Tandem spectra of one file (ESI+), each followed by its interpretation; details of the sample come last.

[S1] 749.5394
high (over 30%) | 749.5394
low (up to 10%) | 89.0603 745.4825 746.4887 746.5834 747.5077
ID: Ion formula probably C38H78NaO12+. This ion alone may not settle the call. It comes off at 7.6 min.

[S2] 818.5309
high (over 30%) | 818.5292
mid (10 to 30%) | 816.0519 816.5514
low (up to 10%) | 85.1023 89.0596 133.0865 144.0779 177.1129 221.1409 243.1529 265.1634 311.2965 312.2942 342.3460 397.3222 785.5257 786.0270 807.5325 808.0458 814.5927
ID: Ion formula probably C46H77NO9P+. A better scan would help confirm this. It comes off at 7.8 min.

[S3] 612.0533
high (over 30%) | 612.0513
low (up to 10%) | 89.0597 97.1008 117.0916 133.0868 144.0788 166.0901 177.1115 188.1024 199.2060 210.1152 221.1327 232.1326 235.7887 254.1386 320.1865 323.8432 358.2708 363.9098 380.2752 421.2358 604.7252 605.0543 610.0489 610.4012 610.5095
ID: Low-mass fragments fit 97.1008 C7H13+, 89.0597 C4H9O2+. No formula scored well. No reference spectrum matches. It comes off at 7.8 min.

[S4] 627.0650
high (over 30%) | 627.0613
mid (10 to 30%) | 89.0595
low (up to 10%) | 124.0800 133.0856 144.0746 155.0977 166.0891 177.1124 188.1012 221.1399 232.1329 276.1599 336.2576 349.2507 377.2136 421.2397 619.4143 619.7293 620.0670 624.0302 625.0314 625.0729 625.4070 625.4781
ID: Low-mass fragments fit 133.0856 C6H13O3+, 89.0595 C4H9O2+. No formula scored well. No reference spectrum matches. It comes off at 7.7 min.

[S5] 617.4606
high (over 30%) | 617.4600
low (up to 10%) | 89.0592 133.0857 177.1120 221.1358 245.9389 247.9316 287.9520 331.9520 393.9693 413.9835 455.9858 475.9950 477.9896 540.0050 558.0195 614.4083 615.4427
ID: Ion formula probably C32H66NaO9+. This ion alone may not settle the call. It comes off at 7.7 min.

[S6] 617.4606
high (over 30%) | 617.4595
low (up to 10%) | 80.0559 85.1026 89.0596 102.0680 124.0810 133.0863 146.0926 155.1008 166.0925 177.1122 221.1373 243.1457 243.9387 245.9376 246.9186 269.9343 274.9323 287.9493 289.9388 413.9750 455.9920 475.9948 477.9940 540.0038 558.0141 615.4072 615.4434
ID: Ion formula C32H66NaO9+; adduct and structure open. This ion alone may not settle the call. It comes off at 7.7 min.

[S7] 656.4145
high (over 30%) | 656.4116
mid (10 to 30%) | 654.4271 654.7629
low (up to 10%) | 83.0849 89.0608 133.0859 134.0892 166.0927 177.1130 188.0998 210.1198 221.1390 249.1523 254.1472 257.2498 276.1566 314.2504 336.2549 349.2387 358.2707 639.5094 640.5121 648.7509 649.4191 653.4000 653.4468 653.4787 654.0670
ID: Low-mass fragments fit 133.0859 C6H13O3+, 83.0849 C6H11+. No formula scored well. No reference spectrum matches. It comes off at 7.7 min.

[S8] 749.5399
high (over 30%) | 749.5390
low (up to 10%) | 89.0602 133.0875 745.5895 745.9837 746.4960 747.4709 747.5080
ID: Ion formula probably C38H78NaO12+. This ion alone may not settle the call. It comes off at 7.6 min.

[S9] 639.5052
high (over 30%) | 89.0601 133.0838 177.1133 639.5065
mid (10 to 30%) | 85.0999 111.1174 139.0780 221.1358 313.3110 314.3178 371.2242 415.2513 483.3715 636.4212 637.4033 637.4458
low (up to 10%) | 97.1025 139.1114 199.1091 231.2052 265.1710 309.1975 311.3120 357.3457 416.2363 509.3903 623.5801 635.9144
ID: Ion formula probably C34H71O10+. It comes off at 7.7 min.

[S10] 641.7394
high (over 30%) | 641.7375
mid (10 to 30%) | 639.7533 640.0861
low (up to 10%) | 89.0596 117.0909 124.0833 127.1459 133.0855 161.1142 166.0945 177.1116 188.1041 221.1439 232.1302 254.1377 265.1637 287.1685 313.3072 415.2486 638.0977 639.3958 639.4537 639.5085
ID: Low-mass fragments fit 133.0855 C6H13O3+, 117.0909 C6H13O2+, 89.0596 C4H9O2+. No formula scored well. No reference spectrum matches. It comes off at 7.7 min.

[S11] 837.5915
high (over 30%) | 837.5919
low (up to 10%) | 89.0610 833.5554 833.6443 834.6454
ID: Ion formula probably C42H86NaO14+. This ion alone may not settle the call. It comes off at 7.6 min.

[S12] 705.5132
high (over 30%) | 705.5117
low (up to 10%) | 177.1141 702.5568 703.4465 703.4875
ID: Ion formula probably C36H74NaO11+. This ion alone may not settle the call. It comes off at 7.7 min.

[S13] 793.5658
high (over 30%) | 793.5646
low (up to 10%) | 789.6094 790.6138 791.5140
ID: Ion formula probably C40H82NaO13+. This ion alone may not settle the call. It comes off at 7.6 min.

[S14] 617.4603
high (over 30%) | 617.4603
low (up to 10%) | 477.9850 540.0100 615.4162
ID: Ion formula probably C32H66NaO9+. This ion alone may not settle the call. It comes off at 7.7 min.

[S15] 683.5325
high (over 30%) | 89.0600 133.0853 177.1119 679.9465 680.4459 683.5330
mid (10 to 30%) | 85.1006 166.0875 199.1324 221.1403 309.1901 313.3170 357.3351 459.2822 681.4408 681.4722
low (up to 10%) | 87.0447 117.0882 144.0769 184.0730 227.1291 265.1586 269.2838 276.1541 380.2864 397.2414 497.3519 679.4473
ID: Ion formula probably C36H75O11+. A better scan would help confirm this. Estimated probability 0.73. It comes off at 7.7 min.
Fragment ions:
  85.1006 = C6H13+
  87.0447 = C4H7O2+
  89.0600 = C4H9O2+
  133.0853 = C6H13O3+
  177.1119 = C8H17O4+
  184.0730 = C9H12O4+•
  199.1324 = C11H19O3+
  265.1586 = C19H21O+
  269.2838 = C18H37O+
  309.1901 = C14H29O7+
  357.3351 = C22H45O3+
  397.2414 = C18H37O9+
  683.5330 = precursor
Chance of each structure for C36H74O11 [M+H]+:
  CCCCCCCCCCCCCCCCOCCOCCOCCOCCOCCOCCOCCOCCOCCOCCO, p=0.24
  not listed, p=0.76

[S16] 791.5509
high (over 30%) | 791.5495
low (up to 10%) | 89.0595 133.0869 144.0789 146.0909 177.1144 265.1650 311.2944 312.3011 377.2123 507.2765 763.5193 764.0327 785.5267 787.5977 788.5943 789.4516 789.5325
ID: Ion formula probably C40H80NaO13+. It comes off at 7.9 min.

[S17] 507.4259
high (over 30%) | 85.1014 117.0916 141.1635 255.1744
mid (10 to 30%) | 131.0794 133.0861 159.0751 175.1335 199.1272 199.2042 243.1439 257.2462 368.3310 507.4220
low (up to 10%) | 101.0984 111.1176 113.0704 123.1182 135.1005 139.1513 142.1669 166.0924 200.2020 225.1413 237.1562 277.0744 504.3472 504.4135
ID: Likely formula C28H58O7 ([M+H]+, ion C28H59O7+). A better scan would help confirm this. Estimated probability 0.77. It comes off at 7.6 min.
Fragment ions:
  85.1014 = C6H13+
  111.1176 = C8H15+
  117.0916 = C6H13O2+
  135.1005 = C6H15O3+
  141.1635 = C10H21+
  175.1335 = C9H19O3+
  257.2462 = C16H33O2+
  507.4220 = precursor
Chance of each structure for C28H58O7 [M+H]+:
  CCCCCCCCCCOCC(C)OCC(C)OCC(C)OCC(C)OCC(C)OCC(C)O (in silico), p=0.10
  not listed, p=0.90

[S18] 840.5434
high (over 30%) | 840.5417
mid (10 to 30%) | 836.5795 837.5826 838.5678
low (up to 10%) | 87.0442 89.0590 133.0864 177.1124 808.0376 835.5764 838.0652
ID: Low-mass fragments fit 133.0864 C6H13O3+, 89.0590 C4H9O2+. No formula scored well. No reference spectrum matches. It comes off at 7.8 min.

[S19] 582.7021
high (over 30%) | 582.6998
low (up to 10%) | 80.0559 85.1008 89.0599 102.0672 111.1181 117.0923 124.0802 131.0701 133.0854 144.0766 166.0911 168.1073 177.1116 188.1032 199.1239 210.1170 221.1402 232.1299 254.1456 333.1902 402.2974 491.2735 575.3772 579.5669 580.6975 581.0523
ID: Low-mass fragments fit 144.0766 C5H10N3O2+, 131.0701 C6H11O3+, 89.0599 C4H9O2+, 85.1008 C6H13+. No formula scored well. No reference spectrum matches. It comes off at 7.8 min.
